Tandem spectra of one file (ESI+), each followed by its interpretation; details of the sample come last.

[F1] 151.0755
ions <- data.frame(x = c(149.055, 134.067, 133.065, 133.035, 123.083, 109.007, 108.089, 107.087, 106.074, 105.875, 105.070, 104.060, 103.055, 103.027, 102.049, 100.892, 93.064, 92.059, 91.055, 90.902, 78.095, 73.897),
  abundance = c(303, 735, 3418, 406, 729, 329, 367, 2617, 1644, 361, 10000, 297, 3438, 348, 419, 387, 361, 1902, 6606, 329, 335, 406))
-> Best ion formula, uncertain: C9H11O2+. This scan alone may not settle the call. (p = 0.78). tR 207 s.
Assigned peaks: m/z 133.065 C9H9O+ (H2O lost); m/z 107.087 C8H11+ (CO2 lost); m/z 105.070 C8H9+ (CH2O2 lost); m/z 91.055 C7H7+ (C2H4O2 lost)

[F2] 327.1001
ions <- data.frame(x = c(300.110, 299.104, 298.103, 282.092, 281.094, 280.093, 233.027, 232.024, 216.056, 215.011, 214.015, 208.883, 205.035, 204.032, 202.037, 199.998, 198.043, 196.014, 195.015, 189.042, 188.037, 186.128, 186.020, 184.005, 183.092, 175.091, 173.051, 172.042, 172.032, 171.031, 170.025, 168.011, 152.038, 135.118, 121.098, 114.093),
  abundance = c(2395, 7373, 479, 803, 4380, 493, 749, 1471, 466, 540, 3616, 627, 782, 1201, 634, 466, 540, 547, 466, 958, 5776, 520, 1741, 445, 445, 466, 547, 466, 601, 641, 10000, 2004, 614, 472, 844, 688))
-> Precursor loses CO to 299.104, CH2O2 to 281.094. No formula scored well. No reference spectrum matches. tR 58 s.

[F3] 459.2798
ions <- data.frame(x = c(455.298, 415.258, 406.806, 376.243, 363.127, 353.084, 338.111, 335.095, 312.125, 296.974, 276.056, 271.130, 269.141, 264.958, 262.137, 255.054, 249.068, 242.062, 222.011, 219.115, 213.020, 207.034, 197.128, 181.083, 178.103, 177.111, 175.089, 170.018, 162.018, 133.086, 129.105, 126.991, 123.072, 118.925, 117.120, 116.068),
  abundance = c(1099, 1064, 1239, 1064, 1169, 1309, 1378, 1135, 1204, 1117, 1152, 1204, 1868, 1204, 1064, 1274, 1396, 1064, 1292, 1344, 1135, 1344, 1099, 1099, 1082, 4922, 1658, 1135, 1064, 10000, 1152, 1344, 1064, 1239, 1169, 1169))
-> Best ion formula, uncertain: C20H43O11+. Some main peaks are unassigned, so the spectrum may be mixed. tR 153 s.

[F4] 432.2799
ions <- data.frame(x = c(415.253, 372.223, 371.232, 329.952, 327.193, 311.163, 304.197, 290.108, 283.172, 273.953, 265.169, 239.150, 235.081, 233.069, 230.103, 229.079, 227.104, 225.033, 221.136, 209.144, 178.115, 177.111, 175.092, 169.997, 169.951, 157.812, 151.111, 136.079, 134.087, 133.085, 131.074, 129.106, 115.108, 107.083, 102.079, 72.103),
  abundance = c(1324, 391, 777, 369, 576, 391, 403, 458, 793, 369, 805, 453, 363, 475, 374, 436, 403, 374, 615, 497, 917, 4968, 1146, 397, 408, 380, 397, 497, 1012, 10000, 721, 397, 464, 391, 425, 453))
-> [M+NH4]+ of C18H38O10; probably Nonaethylene glycol, OCCOCCOCCOCCOCCOCCOCCOCCOCCO or a near isomer. Class: Organooxygen compounds. (p = 0.90). tR 150 s.
Assigned peaks: m/z 415.253 C18H39O10+ (NH3 lost); m/z 290.108 C8H20NO10+; m/z 239.150 C10H23O6+; m/z 227.104 C15H15O2+; m/z 177.111 C8H17O4+; m/z 133.085 C6H13O3+
Structure candidates for C18H38O10 [M+NH4]+, most likely first: Nonaethylene glycol, OCCOCCOCCOCCOCCOCCOCCOCCOCCO, p=43%; something else, p=57%

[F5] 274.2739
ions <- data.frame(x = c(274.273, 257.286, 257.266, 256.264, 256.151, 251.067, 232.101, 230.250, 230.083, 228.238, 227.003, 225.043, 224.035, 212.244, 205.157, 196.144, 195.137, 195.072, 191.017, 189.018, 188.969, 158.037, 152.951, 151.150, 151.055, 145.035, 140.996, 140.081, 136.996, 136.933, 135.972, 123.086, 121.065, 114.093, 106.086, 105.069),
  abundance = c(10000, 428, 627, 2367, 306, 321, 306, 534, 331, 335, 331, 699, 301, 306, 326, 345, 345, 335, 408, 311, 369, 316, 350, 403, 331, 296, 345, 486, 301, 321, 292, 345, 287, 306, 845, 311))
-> Best ion formula, uncertain: C16H36NO2+. tR 244 s.

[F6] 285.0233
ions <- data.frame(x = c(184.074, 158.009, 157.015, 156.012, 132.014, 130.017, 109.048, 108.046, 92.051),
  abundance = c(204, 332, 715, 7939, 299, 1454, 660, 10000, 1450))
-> Tentatively Sulfachloropyridazine, Nc1ccc(S(=O)(=O)Nc2ccc(Cl)nn2)cc1 (C10H9ClN4O2S, [M+H]+). tR 162 s.

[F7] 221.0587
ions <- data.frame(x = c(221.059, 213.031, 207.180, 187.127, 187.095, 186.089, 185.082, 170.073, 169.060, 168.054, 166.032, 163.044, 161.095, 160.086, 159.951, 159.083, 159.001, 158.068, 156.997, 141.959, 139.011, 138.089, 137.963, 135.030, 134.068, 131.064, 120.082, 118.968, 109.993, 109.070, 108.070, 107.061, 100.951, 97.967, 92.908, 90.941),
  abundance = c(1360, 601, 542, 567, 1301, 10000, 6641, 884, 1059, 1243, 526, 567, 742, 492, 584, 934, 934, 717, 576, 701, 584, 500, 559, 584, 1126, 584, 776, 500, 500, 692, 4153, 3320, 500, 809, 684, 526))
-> C10H10ClN4+; most likely C10H9ClN4 as [M+H]+. No structure assigned. This scan alone may not settle the call. (p = 0.91). tR 40 s.
Assigned peaks: m/z 221.059 C10H10ClN4+ (precursor); m/z 185.082 C10H9N4+ (HCl lost); m/z 160.086 C9H10N3+ (CClN lost); m/z 120.082 C8H10N+; m/z 107.061 C6H7N2+
Structure candidates for C10H9ClN4 [M+H]+, most likely first: 4-N-(6-chloropyridazin-3-yl)benzene-1,4-diamine, Nc1ccc(Nc2ccc(Cl)nn2)cc1, p=26%; 4-N-(5-chloropyrimidin-2-yl)benzene-1,4-diamine, Nc1ccc(Nc2ncc(Cl)cn2)cc1, p=4%; Nc1ccc(Nc2nccc(Cl)n2)cc1 (in silico), p=3%; something else, p=67%

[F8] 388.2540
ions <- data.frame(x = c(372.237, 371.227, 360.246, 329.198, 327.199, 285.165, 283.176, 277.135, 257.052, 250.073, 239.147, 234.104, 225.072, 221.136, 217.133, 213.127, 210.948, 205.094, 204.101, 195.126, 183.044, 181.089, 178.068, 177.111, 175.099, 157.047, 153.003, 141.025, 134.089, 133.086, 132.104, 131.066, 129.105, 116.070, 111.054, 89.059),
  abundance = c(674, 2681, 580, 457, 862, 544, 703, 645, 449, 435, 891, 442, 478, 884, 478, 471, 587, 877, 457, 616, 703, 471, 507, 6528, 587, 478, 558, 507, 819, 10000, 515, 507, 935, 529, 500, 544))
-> Tentatively Octaethylene glycol, OCCOCCOCCOCCOCCOCCOCCOCCO (C16H34O9, [M+NH4]+). (p = 0.52). tR 143 s.
Assigned peaks: m/z 371.227 C16H35O9+ (NH3 lost); m/z 327.199 C14H31O8+ (C2H7NO lost); m/z 283.176 C12H27O7+; m/z 239.147 C10H23O6+; m/z 213.127 C15H17O+; m/z 204.101 C12H14NO2+; m/z 177.111 C8H17O4+; m/z 153.003 C3H5O7+; m/z 133.086 C6H13O3+; m/z 89.059 C4H9O2+
Structure candidates for C16H34O9 [M+NH4]+, most likely first: Octaethylene glycol, OCCOCCOCCOCCOCCOCCOCCOCCO, p=52%; something else, p=48%

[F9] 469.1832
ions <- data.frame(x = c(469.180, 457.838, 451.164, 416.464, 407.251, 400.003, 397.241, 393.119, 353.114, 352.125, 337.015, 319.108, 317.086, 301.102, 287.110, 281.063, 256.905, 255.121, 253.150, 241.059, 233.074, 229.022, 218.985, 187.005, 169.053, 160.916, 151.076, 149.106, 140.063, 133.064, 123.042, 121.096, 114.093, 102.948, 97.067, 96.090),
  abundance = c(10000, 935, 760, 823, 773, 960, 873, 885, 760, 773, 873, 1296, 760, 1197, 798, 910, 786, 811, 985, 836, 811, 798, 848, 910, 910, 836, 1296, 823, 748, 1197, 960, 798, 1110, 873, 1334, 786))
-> Best ion formula, uncertain: C24H30NaO8+. This scan alone may not settle the call. tR 252 s.

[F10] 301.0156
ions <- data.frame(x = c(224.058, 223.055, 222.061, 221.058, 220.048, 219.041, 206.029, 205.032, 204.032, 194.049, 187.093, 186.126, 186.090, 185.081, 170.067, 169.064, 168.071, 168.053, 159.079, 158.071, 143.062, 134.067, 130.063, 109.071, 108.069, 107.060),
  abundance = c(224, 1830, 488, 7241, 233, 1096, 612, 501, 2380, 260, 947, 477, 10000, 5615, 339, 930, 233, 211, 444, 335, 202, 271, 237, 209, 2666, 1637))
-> Precursor loses SO3 to 221.058. Tentative formulas, best first: C10H10ClN4O3S+ 0.08. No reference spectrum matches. tR 34 s.

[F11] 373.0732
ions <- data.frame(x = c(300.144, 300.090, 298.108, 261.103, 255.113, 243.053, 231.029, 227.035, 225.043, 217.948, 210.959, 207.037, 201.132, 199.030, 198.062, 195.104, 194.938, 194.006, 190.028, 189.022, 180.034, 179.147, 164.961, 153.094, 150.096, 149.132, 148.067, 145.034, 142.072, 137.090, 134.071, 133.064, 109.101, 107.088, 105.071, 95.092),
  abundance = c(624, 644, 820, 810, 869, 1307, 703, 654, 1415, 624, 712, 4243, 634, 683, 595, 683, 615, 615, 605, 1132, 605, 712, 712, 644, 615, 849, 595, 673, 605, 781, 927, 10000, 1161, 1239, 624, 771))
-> Low-mass fragments fit 149.132 C11H17+, 109.101 C8H13+, 105.071 C8H9+. No formula scored well. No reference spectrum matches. tR 207 s.

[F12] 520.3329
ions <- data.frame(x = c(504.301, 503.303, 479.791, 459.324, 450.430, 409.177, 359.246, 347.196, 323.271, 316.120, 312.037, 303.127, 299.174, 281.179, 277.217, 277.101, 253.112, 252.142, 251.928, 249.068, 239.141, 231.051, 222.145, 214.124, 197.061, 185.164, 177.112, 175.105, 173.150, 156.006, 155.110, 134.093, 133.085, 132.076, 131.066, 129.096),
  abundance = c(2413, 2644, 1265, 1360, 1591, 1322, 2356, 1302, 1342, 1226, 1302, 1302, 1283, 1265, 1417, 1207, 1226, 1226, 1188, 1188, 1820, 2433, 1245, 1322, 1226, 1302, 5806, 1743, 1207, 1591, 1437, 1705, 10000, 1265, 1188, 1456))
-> Best ion formula, uncertain: C22H50NO12+. This scan alone may not settle the call. tR 156 s.

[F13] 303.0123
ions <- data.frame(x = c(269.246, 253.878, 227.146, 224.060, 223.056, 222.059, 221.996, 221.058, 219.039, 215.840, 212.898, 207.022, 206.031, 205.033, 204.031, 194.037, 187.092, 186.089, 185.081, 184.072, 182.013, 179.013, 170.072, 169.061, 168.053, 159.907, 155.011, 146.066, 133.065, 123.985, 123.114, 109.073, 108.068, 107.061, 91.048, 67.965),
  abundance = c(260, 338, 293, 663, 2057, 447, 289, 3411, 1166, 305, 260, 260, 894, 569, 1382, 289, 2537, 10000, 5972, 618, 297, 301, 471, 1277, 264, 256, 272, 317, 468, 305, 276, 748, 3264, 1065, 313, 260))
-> Precursor loses SO3 to 223.056. Tentative formulas, best first: C10H12ClN4OS2+ 0.11. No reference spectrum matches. tR 50 s.

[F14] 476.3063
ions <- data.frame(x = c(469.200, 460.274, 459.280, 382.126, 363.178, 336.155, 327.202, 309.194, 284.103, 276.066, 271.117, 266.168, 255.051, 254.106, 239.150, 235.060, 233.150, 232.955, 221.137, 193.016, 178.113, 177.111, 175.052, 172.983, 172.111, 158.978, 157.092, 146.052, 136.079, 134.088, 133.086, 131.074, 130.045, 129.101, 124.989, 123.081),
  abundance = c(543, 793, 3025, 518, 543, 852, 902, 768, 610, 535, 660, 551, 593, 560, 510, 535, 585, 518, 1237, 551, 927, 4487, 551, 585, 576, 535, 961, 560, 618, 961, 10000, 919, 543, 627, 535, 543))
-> [M+NH4]+ of C20H42O11, probably decaethylene glycol, OCCOCCOCCOCCOCCOCCOCCOCCOCCOCCO. (p = 0.83). tR 153 s.
Assigned peaks: m/z 460.274 C19H42NO11+ (CH4 lost); m/z 459.280 C20H43O11+ (NH3 lost); m/z 327.202 C14H31O8+ (piece *OCCOCCOCCOCCOCCOCCOCCO); m/z 239.150 C10H23O6+ (piece *OCCOCCOCCOCCOCCO); m/z 221.137 C10H21O5+ (piece *CCOCCOCCOCCOCCO); m/z 177.111 C8H17O4+ (piece *CCOCCOCCOCCO); m/z 172.111 C12H14N+; m/z 133.086 C6H13O3+ (piece *CCOCCOCCO); m/z 123.081 C8H11O+
Structure candidates for C20H42O11 [M+NH4]+, most likely first: decaethylene glycol, OCCOCCOCCOCCOCCOCCOCCOCCOCCOCCO, p=83%; something else, p=17%

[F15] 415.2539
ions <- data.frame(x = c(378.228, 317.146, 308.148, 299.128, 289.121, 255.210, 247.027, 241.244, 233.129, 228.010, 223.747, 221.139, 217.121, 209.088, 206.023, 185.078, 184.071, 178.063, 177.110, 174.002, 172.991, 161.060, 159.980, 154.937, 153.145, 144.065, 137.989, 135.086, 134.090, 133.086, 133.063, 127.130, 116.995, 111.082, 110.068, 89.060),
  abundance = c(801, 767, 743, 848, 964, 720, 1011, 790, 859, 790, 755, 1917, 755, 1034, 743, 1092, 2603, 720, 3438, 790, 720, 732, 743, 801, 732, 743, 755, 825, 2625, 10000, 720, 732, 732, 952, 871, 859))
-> Tentatively Nonaethylene glycol, OCCOCCOCCOCCOCCOCCOCCOCCOCCO (C18H38O10, [M+H]+). (p = 0.53). tR 149 s.
Assigned peaks: m/z 317.146 C11H25O10+ (C7H14 lost); m/z 221.139 C10H21O5+; m/z 217.121 C14H17O2+; m/z 177.110 C8H17O4+; m/z 161.060 C10H9O2+; m/z 133.086 C6H13O3+; m/z 89.060 C4H9O2+
Structure candidates for C18H38O10 [M+H]+, most likely first: Nonaethylene glycol, OCCOCCOCCOCCOCCOCCOCCOCCOCCO, p=53%; something else, p=47%

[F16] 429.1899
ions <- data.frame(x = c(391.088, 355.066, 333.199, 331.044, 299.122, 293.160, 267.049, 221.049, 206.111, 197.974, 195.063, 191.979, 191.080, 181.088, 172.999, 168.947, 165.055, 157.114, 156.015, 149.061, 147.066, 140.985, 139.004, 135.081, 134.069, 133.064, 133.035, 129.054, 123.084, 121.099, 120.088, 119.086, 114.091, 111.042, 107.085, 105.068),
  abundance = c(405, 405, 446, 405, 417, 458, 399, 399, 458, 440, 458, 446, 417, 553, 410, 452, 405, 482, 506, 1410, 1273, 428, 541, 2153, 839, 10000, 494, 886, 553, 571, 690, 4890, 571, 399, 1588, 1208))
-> Best ion formula, uncertain: C24H29O7+. (p = 0.89). tR 250 s.
Assigned peaks: m/z 165.055 C9H9O3+; m/z 135.081 C9H11O+; m/z 133.064 C9H9O+; m/z 129.054 C6H9O3+; m/z 119.086 C9H11+; m/z 107.085 C8H11+

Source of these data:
Source: Homo sapiens
Instrument: maXis
Method: organic extract, maXis
Material: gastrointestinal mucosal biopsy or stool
Data set: Human dataset
